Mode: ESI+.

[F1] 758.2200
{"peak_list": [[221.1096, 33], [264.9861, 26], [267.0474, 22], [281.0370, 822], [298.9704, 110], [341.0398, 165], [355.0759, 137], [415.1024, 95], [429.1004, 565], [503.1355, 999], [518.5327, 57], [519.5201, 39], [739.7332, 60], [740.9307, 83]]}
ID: Likely siloxane background ion. A better scan would help confirm this. Estimated probability 0.93. Eluted at 1391 s.

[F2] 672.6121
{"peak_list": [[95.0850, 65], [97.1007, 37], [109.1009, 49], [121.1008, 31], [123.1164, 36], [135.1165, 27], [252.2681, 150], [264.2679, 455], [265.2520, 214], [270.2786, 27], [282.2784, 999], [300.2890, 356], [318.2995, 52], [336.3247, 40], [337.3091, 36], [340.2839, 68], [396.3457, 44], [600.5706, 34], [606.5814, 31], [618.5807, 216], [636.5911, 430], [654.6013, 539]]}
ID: Tentatively the lipid Cer 40:0;O5 (C40H81NO6, [M+H]+). Estimated probability 0.68. Eluted at 1388 s.
Peak formulas, by exact mass: 95.0850 C7H11+; 109.1009 C8H13+; 252.2681 C17H34N+; 264.2679 C18H34N+; 265.2520 C18H33O+; 282.2784 C18H36NO+; 300.2890 C18H38NO2+; 318.2995 C18H40NO3+; 340.2839 C20H38NO3+; 618.5807 C40H76NO3+; 636.5911 C40H78NO4+; 654.6013 C40H80NO5+

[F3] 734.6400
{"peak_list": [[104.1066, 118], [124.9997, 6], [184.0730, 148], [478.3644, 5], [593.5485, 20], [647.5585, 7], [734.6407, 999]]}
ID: Tentatively the lipid PC O-34:0 (C42H88NO6P, [M+H]+). Estimated probability 0.57. Eluted at 1379 s.
Peak formulas, by exact mass: 104.1066 C5H14NO+; 184.0730 C5H15NO4P+; 734.6407 C42H89NO6P+ (precursor)

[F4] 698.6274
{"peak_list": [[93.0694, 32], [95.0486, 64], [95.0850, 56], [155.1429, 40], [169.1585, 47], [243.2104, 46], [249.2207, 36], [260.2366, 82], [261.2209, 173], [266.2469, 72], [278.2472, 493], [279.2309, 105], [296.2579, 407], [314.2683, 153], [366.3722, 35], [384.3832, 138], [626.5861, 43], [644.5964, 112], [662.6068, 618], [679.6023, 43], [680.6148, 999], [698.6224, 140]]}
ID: Likely formula C42H83NO6 ([M+H]+, ion C42H84NO6+). Estimated probability 0.99. Eluted at 1370 s.
Peak formulas, by exact mass: 95.0486 C6H7O+; 95.0850 C7H11+; 155.1429 C10H19O+; 169.1585 C11H21O+; 243.2104 C18H27+; 260.2366 C18H30N+; 261.2209 C18H29O+; 266.2469 C17H32NO+; 278.2472 C18H32NO+; 279.2309 C18H31O2+; 296.2579 C18H34NO2+; 314.2683 C18H36NO3+; 384.3832 C24H50NO2+; 626.5861 C42H76NO2+; 644.5964 C42H78NO3+; 662.6068 C42H80NO4+; 680.6148 C42H82NO5+; 698.6224 C42H84NO6+ (precursor)

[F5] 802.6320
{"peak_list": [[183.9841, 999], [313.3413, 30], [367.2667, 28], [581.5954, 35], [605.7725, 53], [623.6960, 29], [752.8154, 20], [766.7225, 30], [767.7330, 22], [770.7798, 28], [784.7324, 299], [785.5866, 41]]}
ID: Tentative composition C45H89NO8P+. A better scan would help confirm this. Some main peaks are unassigned, so the spectrum may be mixed. Eluted at 1388 s.

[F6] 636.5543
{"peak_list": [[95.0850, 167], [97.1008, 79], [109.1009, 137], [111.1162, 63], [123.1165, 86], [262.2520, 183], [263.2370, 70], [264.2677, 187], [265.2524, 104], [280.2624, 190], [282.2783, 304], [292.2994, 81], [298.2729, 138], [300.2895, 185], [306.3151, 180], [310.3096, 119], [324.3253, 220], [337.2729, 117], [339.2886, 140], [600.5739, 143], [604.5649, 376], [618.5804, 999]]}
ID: Ion formula C39H74NO5+; adduct and structure open. Likely class: Glycerolipids. Estimated probability 0.99. Eluted at 1367 s.
Peak formulas, by exact mass: 95.0850 C7H11+; 97.1008 C7H13+; 109.1009 C8H13+; 111.1162 C8H15+; 123.1165 C9H15+; 262.2520 C18H32N+; 263.2370 C18H31O+; 264.2677 C18H34N+; 265.2524 C18H33O+; 280.2624 C18H34NO+; 282.2783 C18H36NO+; 292.2994 C20H38N+; 298.2729 C18H36NO2+; 300.2895 C18H38NO2+; 306.3151 C21H40N+; 310.3096 C20H40NO+; 324.3253 C21H42NO+; 337.2729 C21H37O3+; 339.2886 C21H39O3+

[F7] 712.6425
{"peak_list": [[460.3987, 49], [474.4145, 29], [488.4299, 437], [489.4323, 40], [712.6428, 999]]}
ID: Tentative composition C43H86NO6+. Estimated probability 0.52. Eluted at 1375 s.
Peak formulas, by exact mass: 460.3987 C26H54NO5+; 474.4145 C27H56NO5+; 488.4299 C28H58NO5+; 712.6428 C43H86NO6+ (precursor)

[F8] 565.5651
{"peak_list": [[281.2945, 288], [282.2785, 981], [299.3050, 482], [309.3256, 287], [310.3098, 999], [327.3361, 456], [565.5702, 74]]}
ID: Likely N-[2-(hexadecanoylamino)ethyl]octadecanamide, CCCCCCCCCCCCCCCCCC(=O)NCCNC(=O)CCCCCCCCCCCCCCC or a close isomer (C36H72N2O2, [M+H]+). Likely class: Fatty Acyls. Estimated probability 0.73. Eluted at 1398 s.
Peak formulas, by exact mass: 281.2945 C18H37N2+; 282.2785 C18H36NO+; 299.3050 C18H39N2O+; 309.3256 C20H41N2+; 310.3098 C20H40NO+; 327.3361 C20H43N2O+; 565.5702 C36H73N2O2+ (precursor)
Candidates for C36H72N2O2 [M+H]+, with the chance of each: N-[2-(hexadecanoylamino)ethyl]octadecanamide, CCCCCCCCCCCCCCCCCC(=O)NCCNC(=O)CCCCCCCCCCCCCCC (0.73); not listed (0.27)

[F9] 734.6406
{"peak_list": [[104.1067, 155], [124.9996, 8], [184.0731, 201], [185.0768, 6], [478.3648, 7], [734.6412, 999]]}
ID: Tentatively the lipid PC O-34:0 (C42H88NO6P, [M+H]+). Estimated probability 0.57. Eluted at 1370 s.
Peak formulas, by exact mass: 104.1067 C5H14NO+; 184.0731 C5H15NO4P+; 734.6412 C42H89NO6P+ (precursor)

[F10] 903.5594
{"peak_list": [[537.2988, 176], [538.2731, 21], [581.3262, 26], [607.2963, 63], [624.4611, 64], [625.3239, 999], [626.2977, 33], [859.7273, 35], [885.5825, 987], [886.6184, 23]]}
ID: Tentatively C=Cc1c(C)c2cc3nc(c4c5nc(cc6[nH]c(cc1[nH]2)c(C)c6CC)C(C)=C5C(=O)OC4(O)C(=O)OC)C(CCC(=O)OCC=C(C)CCCC(C)CCCC(C)CCCC(C)C)C3C or a related isomer (C55H74N4O7, [M+H]+). A better scan would help confirm this. Estimated probability 0.57. Eluted at 1374 s.
Peak formulas, by exact mass: 624.4611 C39H62NO5+; 625.3239 C38H45N2O6+
Candidates for C55H74N4O7 [M+H]+, with the chance of each: C=Cc1c(C)c2cc3nc(c4c5nc(cc6[nH]c(cc1[nH]2)c(C)c6CC)C(C)=C5C(=O)OC4(O)C(=O)OC)C(CCC(=O)OCC=C(C)CCCC(C)CCCC(C)CCCC(C)C)C3C (0.57); not listed (0.43)

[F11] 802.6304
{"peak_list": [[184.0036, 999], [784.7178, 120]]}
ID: Tentative composition C45H89NO8P+. Eluted at 1373 s.

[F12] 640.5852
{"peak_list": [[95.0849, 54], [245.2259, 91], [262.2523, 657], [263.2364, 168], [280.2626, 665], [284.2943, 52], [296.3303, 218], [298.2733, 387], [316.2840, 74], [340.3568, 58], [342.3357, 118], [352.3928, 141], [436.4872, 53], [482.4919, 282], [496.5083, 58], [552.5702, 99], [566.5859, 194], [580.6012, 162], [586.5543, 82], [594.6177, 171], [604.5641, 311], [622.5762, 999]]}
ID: Tentatively the lipid Cer 39:1;O4 (C39H77NO5, [M+H]+). Estimated probability 0.58. Eluted at 1378 s.
Peak formulas, by exact mass: 95.0849 C7H11+; 245.2259 C18H29+; 262.2523 C18H32N+; 263.2364 C18H31O+; 280.2626 C18H34NO+; 284.2943 C18H38NO+; 296.3303 C20H42N+; 298.2733 C18H36NO2+; 316.2840 C18H38NO3+; 340.3568 C22H46NO+; 342.3357 C21H44NO2+; 352.3928 C24H50N+; 436.4872 C30H62N+; 482.4919 C31H64NO2+; 496.5083 C32H66NO2+; 552.5702 C36H74NO2+; 566.5859 C37H76NO2+; 586.5543 C39H72NO2+; 604.5641 C39H74NO3+; 622.5762 C39H76NO4+

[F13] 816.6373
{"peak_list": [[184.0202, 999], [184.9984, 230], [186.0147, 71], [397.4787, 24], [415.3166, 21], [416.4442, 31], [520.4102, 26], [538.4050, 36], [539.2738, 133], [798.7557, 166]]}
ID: Tentative composition C46H89NO8P+. The selected precursor is its M+2 isotope peak. Eluted at 1382 s.

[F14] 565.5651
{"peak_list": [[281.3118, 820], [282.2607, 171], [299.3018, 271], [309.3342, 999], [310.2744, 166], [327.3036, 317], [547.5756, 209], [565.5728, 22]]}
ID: Ion formula C36H73N2O2+; adduct and structure open. A better scan would help confirm this. Some main peaks are unassigned, so the spectrum may be mixed. Eluted at 1389 s.

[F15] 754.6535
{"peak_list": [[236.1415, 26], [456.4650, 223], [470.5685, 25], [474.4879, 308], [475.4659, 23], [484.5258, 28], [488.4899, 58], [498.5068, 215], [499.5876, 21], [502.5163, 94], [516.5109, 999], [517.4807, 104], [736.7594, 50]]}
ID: Likely formula C45H87NO7 ([M+H]+, ion C45H88NO7+). Likely class: Glycerolipids. A better scan would help confirm this. Estimated probability 0.93. Eluted at 1387 s.
Peak formulas, by exact mass: 516.5109 C35H66NO+; 517.4807 C31H65O5+

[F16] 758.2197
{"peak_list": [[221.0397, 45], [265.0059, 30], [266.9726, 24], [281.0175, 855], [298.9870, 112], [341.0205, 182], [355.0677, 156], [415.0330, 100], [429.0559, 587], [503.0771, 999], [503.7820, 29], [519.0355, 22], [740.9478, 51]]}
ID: Likely siloxane background ion. A better scan would help confirm this. Estimated probability 0.93. Eluted at 1382 s.

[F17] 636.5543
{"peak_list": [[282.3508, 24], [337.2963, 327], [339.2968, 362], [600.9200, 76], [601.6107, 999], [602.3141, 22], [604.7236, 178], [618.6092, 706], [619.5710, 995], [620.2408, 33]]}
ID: Tentative composition C39H74NO5+. A better scan would help confirm this. Some main peaks are unassigned, so the spectrum may be mixed. Eluted at 1367 s.

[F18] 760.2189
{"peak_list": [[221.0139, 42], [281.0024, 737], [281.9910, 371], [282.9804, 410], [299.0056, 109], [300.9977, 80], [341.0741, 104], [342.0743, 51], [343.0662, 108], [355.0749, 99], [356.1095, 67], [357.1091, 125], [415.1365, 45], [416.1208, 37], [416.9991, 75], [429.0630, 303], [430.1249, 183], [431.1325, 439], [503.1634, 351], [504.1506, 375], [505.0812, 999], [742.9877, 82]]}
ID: Likely siloxane background ion. A better scan would help confirm this. Estimated probability 0.93. Eluted at 1383 s.

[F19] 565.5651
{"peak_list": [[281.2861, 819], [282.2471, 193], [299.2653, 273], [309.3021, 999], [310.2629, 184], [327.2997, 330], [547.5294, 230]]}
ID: Tentatively N-[2-(hexadecanoylamino)ethyl]octadecanamide, CCCCCCCCCCCCCCCCCC(=O)NCCNC(=O)CCCCCCCCCCCCCCC or a related isomer (C36H72N2O2, [M+H]+). A better scan would help confirm this. Estimated probability 0.69. Eluted at 1398 s.
Peak formulas, by exact mass: 327.2997 C19H39N2O2+
Candidates for C36H72N2O2 [M+H]+, with the chance of each: N-[2-(hexadecanoylamino)ethyl]octadecanamide, CCCCCCCCCCCCCCCCCC(=O)NCCNC(=O)CCCCCCCCCCCCCCC (0.69); not listed (0.31)

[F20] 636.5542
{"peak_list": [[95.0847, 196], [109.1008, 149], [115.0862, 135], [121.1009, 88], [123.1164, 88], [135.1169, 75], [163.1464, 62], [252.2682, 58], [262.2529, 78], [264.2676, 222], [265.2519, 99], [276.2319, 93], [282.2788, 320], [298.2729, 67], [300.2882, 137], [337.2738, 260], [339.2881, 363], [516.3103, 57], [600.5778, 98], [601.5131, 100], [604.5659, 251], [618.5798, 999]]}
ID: Ion formula C39H74NO5+; adduct and structure open. Likely class: Glycerolipids. Estimated probability 0.99. Eluted at 1376 s.
Peak formulas, by exact mass: 95.0847 C7H11+; 109.1008 C8H13+; 121.1009 C9H13+; 123.1164 C9H15+; 135.1169 C10H15+; 252.2682 C17H34N+; 262.2529 C18H32N+; 264.2676 C18H34N+; 265.2519 C18H33O+; 276.2319 C18H30NO+; 282.2788 C18H36NO+; 298.2729 C18H36NO2+; 300.2882 C18H38NO2+; 337.2738 C21H37O3+; 339.2881 C21H39O3+

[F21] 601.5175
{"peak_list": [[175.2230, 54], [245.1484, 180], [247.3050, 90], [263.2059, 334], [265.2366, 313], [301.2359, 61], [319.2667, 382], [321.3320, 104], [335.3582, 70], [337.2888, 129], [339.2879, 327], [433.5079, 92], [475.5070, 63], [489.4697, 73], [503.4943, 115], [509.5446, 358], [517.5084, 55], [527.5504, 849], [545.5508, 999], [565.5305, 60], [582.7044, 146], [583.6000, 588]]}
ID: Tentative composition C39H69O4+. A better scan would help confirm this. Some main peaks are unassigned, so the spectrum may be mixed. Eluted at 1368 s.

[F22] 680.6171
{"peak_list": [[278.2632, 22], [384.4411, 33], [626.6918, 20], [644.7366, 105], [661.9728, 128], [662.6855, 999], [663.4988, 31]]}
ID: Likely inorganic or metal-containing ion. Estimated probability 0.80. Eluted at 1369 s.

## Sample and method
Source given for the study: soil microbial community
Instrument: LTQ Orbitrap Velos Pro
Preparation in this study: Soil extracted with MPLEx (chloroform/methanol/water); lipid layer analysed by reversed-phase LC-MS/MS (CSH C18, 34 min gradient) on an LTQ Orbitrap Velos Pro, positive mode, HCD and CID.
Time: 90 min after wet-up
Method: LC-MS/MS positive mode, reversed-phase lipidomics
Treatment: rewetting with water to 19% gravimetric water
Material: arid grassland soil
Data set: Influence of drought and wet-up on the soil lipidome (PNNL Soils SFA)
